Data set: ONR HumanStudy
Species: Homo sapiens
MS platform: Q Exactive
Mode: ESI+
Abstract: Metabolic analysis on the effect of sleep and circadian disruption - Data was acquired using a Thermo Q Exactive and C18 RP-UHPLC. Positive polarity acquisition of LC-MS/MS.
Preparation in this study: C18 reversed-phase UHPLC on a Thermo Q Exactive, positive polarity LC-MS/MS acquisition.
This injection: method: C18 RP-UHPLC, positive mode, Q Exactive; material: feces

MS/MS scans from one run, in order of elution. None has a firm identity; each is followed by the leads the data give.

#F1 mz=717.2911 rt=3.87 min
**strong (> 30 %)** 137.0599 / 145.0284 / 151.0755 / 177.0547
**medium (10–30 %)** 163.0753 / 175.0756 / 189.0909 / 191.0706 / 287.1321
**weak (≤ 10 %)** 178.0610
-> Likely formula C40H44O12 ([M+H]+, ion C40H45O12+). Confidence 0.89.
Peaks:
  137.0599 C8H9O2+
  145.0284 C9H5O2+
  151.0755 C9H11O2+
  163.0753 C10H11O2+
  175.0756 C11H11O2+
  177.0547 C10H9O3+
  189.0909 C12H13O2+
  191.0706 C11H11O3+
  287.1321 C10H23O9+

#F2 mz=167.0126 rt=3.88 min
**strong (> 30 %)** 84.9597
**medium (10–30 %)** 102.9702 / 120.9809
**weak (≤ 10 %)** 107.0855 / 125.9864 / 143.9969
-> Likely inorganic or metal-containing ion. Confidence 0.80.

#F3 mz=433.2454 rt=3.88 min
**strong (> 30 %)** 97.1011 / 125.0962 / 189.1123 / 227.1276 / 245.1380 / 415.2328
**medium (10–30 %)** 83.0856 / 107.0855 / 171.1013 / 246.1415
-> Reads as magnesium adduct ion (MgC18H39N3O5S+). Confidence 0.54.

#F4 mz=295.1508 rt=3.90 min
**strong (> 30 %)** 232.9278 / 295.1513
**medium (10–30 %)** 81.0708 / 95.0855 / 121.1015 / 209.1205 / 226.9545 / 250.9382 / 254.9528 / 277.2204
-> Best ion formula, uncertain: C14H24NaO5+. A better scan would help confirm this. Confidence 0.74.
Peaks:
  81.0708 C6H9+
  95.0855 C7H11+
  121.1015 C9H13+ loss of C5H11NaO5
  295.1513 C14H24NaO5+ precursor

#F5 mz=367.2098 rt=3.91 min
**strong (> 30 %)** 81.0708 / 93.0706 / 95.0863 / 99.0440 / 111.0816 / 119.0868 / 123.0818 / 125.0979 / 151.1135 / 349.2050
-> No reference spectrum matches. Formula: undetermined. Low-mass fragments fit 123.0818 C8H11O+, 111.0816 C7H11O+, 95.0863 C7H11+, 93.0706 C7H9+, 81.0708 C6H9+.

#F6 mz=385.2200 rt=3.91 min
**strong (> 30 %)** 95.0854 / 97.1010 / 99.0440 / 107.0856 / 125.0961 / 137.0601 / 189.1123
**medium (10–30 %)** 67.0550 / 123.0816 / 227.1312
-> Best ion formula, uncertain: C20H33O7+. Another ion of the same compound would help confirm this. Confidence 0.86.
Peaks:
  67.0550 C5H7+
  95.0854 C7H11+
  97.1010 C7H13+
  99.0440 C5H7O2+
  107.0856 C8H11+
  123.0816 C8H11O+
  125.0961 C8H13O+
  137.0601 C8H9O2+
  189.1123 C9H17O4+ loss of C11H16O3

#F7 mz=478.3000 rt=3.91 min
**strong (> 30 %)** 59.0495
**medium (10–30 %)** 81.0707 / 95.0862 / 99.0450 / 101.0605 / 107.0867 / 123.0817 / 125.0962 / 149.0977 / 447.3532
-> Likely formula C23H40O9 ([M+NH4]+, ion C23H44NO9+). Confidence 0.84.
Peaks:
  59.0495 C3H7O+
  81.0707 C6H9+
  95.0862 C7H11+
  99.0450 C5H7O2+
  101.0605 C5H9O2+
  107.0867 C8H11+
  123.0817 C8H11O+
  125.0962 C8H13O+

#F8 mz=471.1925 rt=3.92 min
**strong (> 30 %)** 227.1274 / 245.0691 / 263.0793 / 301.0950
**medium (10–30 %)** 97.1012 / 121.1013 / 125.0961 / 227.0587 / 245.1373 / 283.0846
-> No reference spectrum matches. Formula: undetermined. Low-mass fragments fit 121.1013 C9H13+, 97.1012 C7H13+.

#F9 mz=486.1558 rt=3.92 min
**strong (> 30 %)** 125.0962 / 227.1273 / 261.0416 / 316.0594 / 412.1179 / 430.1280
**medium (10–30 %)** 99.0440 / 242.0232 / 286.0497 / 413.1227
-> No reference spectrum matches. Candidate ion formulas, none certain: C25H28NO7S+ 0.12.

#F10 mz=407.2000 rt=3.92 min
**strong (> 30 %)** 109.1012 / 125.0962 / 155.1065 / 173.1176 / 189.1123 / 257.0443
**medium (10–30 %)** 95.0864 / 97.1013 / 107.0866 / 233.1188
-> Best ion formula, uncertain: C20H32NaO7+. Another ion of the same compound would help confirm this. Confidence 0.57.
Peaks:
  95.0864 C7H11+
  97.1013 C7H13+
  107.0866 C8H11+
  109.1012 C8H13+
  125.0962 C8H13O+
  155.1065 C9H15O2+
  173.1176 C9H17O3+
  189.1123 C9H17O4+
  233.1188 C14H17O3+ loss of C6H15NaO4

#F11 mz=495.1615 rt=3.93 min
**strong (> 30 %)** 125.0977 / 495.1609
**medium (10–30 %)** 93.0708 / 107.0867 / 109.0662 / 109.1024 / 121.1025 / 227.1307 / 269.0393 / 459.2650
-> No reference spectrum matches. Formula: undetermined. Low-mass fragments fit 121.1025 C9H13+, 109.1024 C8H13+, 109.0662 C7H9O+, 107.0867 C8H11+, 93.0708 C7H9+.

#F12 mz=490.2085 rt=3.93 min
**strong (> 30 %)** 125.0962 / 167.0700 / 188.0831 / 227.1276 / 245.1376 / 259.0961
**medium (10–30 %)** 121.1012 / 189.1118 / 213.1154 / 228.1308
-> Best ion formula, uncertain: C25H32NO9+. A better scan would help confirm this. Confidence 0.73.
Peaks:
  121.1012 C9H13+
  125.0962 C8H13O+
  167.0700 C9H11O3+
  189.1118 C9H17O4+
  227.1276 C12H19O4+
  245.1376 C12H21O5+
  259.0961 C15H15O4+

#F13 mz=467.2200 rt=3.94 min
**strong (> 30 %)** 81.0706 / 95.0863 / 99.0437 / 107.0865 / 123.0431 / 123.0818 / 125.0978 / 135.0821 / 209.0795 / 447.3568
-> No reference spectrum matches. Candidate ion formulas, none certain: C26H32ClN4O2+ 0.15. Low-mass fragments fit 123.0818 C8H11O+, 107.0865 C8H11+, 95.0863 C7H11+, 81.0706 C6H9+.

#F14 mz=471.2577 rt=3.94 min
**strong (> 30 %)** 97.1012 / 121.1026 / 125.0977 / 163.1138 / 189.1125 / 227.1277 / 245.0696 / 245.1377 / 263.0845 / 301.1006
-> Best ion formula, uncertain: C24H39O9+. A better scan would help confirm this.

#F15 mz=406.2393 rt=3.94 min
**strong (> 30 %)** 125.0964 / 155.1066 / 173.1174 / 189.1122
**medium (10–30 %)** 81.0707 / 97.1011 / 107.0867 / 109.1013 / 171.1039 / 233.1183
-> Likely formula C19H32O8 ([M+NH4]+, ion C19H36NO8+). A better scan would help confirm this. Confidence 0.72.
Chance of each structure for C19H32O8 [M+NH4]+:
  9-(8-carboxyoctanoyloxymethoxy)-9-oxononanoic acid, O=C(O)CCCCCCCC(=O)OCOC(=O)CCCCCCCC(=O)O: 15%
  O=C(O)CCCCCCCC(=O)OC(CCCCCCCC(=O)O)C(=O)O (in silico): 3%
  none of these: 82%
Peaks:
  81.0707 C6H9+
  97.1011 C7H13+
  107.0867 C8H11+
  109.1013 C8H13+
  125.0964 C8H13O+
  155.1066 C9H15O2+
  173.1174 C9H17O3+
  189.1122 C9H17O4+

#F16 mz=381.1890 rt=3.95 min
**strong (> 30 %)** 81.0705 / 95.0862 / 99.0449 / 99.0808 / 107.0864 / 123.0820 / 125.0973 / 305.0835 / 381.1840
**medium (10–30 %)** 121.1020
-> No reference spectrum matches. Formula: undetermined. Low-mass fragments fit 125.0973 C8H13O+, 121.1020 C9H13+, 107.0864 C8H11+, 99.0449 C5H7O2+, 95.0862 C7H11+, 81.0705 C6H9+.

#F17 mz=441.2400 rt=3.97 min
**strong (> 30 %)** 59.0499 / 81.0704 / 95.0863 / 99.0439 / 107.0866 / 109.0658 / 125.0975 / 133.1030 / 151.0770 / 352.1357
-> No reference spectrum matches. Formula: undetermined. Low-mass fragments fit 109.0658 C7H9O+, 107.0866 C8H11+, 95.0863 C7H11+, 81.0704 C6H9+, 59.0499 C3H7O+.

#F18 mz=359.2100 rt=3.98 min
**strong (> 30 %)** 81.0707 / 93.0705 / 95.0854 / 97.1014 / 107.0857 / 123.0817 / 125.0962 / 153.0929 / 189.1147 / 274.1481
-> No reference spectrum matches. Formula: undetermined. Low-mass fragments fit 123.0817 C8H11O+, 107.0857 C8H11+, 97.1014 C7H13+, 95.0854 C7H11+, 93.0705 C7H9+, 81.0707 C6H9+.

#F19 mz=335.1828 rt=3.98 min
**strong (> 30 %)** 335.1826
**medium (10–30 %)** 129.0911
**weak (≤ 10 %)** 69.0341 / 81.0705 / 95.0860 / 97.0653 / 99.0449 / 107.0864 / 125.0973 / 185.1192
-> Likely formula C17H28O5 ([M+Na]+, ion C17H28NaO5+). A better scan would help confirm this. Confidence 0.77.
Peaks:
  69.0341 C4H5O+
  81.0705 C6H9+
  95.0860 C7H11+
  97.0653 C6H9O+
  99.0449 C5H7O2+
  107.0864 C8H11+
  125.0973 C8H13O+
  129.0911 C7H13O2+
  335.1826 C17H28NaO5+ precursor

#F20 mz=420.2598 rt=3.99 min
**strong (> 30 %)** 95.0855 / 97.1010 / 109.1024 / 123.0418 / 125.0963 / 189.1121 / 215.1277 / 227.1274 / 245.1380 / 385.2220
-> Best ion formula, uncertain: C20H38NO8+. A better scan would help confirm this. Confidence 0.73.
Peaks:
  95.0855 C7H11+
  97.1010 C7H13+
  109.1024 C8H13+
  125.0963 C8H13O+
  189.1121 C9H17O4+
  215.1277 C11H19O4+
  227.1274 C12H19O4+ loss of C8H19NO4
  245.1380 C12H21O5+ loss of C8H17NO3
  385.2220 C20H33O7+ loss of H2O + NH3

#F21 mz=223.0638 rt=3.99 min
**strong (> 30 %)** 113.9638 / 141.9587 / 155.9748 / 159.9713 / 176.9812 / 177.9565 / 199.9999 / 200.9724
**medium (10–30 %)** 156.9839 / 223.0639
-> Likely inorganic or metal-containing ion. A better scan would help confirm this. Confidence 0.78.

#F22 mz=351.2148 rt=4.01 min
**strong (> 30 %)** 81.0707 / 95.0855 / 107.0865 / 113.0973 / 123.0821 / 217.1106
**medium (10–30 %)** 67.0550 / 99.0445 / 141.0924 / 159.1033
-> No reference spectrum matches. Formula: undetermined. Low-mass fragments fit 141.0924 C8H13O2+, 113.0973 C7H13O+, 107.0865 C8H11+, 95.0855 C7H11+, 81.0707 C6H9+, 67.0550 C5H7+.

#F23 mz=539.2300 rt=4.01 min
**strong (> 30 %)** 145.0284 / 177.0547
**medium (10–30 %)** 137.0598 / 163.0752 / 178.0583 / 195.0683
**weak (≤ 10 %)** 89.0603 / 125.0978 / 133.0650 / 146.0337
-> [M+H]+ of C30H34O9, probably Hanultarin, COc1cc(C=CC(=O)OCC(Cc2ccc(O)c(OC)c2)C(CO)Cc2ccc(O)c(OC)c2)ccc1O. Likely class: Dibenzylbutane lignans. Confidence 0.73.
Chance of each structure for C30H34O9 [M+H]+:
  Hanultarin, COc1cc(C=CC(=O)OCC(Cc2ccc(O)c(OC)c2)C(CO)Cc2ccc(O)c(OC)c2)ccc1O: 73%
  none of these: 27%
Peaks:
  133.0650 C9H9O+
  137.0598 C8H9O2+ from *Cc1ccc(O)c(OC)c1
  145.0284 C9H5O2+
  163.0752 C10H11O2+
  177.0547 C10H9O3+ feruloyl acylium

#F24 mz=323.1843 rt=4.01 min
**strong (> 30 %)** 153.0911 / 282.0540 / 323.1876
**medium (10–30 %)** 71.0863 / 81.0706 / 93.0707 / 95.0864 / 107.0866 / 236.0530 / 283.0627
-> Best ion formula, uncertain: C18H27O5+. Confidence 0.59.
Peaks:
  71.0863 C5H11+
  81.0706 C6H9+
  93.0707 C7H9+
  95.0864 C7H11+
  107.0866 C8H11+
  153.0911 C9H13O2+ loss of C9H14O3
  323.1876 C18H27O5+ precursor

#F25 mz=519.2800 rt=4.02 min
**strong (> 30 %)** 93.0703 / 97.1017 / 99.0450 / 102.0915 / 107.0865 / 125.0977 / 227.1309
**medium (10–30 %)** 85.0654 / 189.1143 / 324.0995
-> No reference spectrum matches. Formula: undetermined. Low-mass fragments fit 107.0865 C8H11+, 99.0450 C5H7O2+, 97.1017 C7H13+, 93.0703 C7H9+.

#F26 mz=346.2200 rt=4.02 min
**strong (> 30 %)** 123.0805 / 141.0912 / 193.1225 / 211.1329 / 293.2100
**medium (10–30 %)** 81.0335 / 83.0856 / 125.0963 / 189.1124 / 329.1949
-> Likely formula C17H28O6 ([M+NH4]+, ion C17H32NO6+). A better scan would help confirm this. Confidence 0.83.
Peaks:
  81.0335 C5H5O+
  83.0856 C6H11+
  123.0805 C8H11O+
  125.0963 C8H13O+
  141.0912 C8H13O2+
  189.1124 C9H17O4+ loss of C8H15NO2
  211.1329 C12H19O3+ loss of C5H13NO3
  329.1949 C17H29O6+ loss of NH3

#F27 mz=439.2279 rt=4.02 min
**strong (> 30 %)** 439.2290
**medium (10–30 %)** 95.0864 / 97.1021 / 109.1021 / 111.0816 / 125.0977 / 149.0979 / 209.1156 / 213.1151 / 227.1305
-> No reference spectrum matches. Formula: undetermined. Low-mass fragments fit 111.0816 C7H11O+, 109.1021 C8H13+, 97.1021 C7H13+, 95.0864 C7H11+.

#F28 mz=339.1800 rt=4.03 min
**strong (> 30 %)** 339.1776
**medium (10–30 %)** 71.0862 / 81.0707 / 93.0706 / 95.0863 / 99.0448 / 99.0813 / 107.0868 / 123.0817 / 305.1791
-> Best ion formula, uncertain: C18H27O6+. A better scan would help confirm this. Confidence 0.79.
Peaks:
  71.0862 C5H11+
  81.0707 C6H9+
  93.0706 C7H9+
  95.0863 C7H11+
  99.0448 C5H7O2+
  99.0813 C6H11O+
  107.0868 C8H11+
  123.0817 C8H11O+
  339.1776 C18H27O6+ precursor

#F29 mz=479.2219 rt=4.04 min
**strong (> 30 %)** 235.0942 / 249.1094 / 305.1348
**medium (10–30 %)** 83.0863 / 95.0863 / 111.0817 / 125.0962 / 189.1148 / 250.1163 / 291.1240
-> Likely formula C23H36O9 ([M+Na]+, ion C23H36NaO9+). A better scan would help confirm this. Confidence 0.80.
Peaks:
  83.0863 C6H11+
  95.0863 C7H11+
  111.0817 C7H11O+
  125.0962 C8H13O+
  235.0942 C11H16NaO4+
  249.1094 C12H18NaO4+
  291.1240 C16H19O5+ loss of C7H17NaO4
  305.1348 C15H22NaO5+ loss of C8H14O4

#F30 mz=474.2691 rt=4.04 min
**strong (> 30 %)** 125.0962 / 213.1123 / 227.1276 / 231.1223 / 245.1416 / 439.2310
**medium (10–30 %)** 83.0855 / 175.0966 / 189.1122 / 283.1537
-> Best ion formula, uncertain: C23H40NO9+. Another ion of the same compound would help confirm this. Confidence 0.68.
Peaks:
  83.0855 C6H11+
  125.0962 C8H13O+
  175.0966 C8H15O4+
  189.1122 C9H17O4+
  213.1123 C11H17O4+
  227.1276 C12H19O4+
  231.1223 C11H19O5+
  283.1537 C15H23O5+ loss of C8H17NO4
  439.2310 C23H35O8+ loss of H2O + NH3

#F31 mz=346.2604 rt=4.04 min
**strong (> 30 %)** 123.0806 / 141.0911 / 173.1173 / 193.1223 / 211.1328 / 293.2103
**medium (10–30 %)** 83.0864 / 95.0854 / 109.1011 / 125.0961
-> Likely formula C18H32O5 ([M+NH4]+, ion C18H36NO5+). Confidence 0.94.
Peaks:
  83.0864 C6H11+
  95.0854 C7H11+
  109.1011 C8H13+
  123.0806 C8H11O+
  125.0961 C8H13O+
  141.0911 C8H13O2+
  173.1173 C9H17O3+ loss of C9H19NO2
  293.2103 C18H29O3+ loss of 2 H2O + NH3

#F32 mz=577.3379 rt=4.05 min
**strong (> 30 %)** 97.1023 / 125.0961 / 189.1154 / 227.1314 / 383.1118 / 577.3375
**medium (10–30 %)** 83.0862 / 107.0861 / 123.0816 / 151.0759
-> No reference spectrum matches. Formula: undetermined. Low-mass fragments fit 123.0816 C8H11O+, 107.0861 C8H11+, 97.1023 C7H13+, 83.0862 C6H11+.

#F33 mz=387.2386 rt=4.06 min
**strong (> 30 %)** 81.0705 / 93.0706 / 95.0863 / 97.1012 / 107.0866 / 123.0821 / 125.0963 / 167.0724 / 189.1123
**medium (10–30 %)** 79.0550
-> Best ion formula, uncertain: C20H35O7+. Confidence 0.76.
Peaks:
  79.0550 C6H7+
  81.0705 C6H9+
  93.0706 C7H9+
  95.0863 C7H11+
  97.1012 C7H13+
  107.0866 C8H11+
  125.0963 C8H13O+
  189.1123 C9H17O4+ loss of C11H18O3

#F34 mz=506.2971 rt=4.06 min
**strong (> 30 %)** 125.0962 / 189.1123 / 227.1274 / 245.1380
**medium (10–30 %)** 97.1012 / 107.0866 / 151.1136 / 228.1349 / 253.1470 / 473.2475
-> Likely formula C24H40O10 ([M+NH4]+, ion C24H44NO10+). A better scan would help confirm this. Confidence 0.81.
Peaks:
  97.1012 C7H13+
  107.0866 C8H11+
  125.0962 C8H13O+
  189.1123 C9H17O4+
  227.1274 C12H19O4+
  245.1380 C12H21O5+
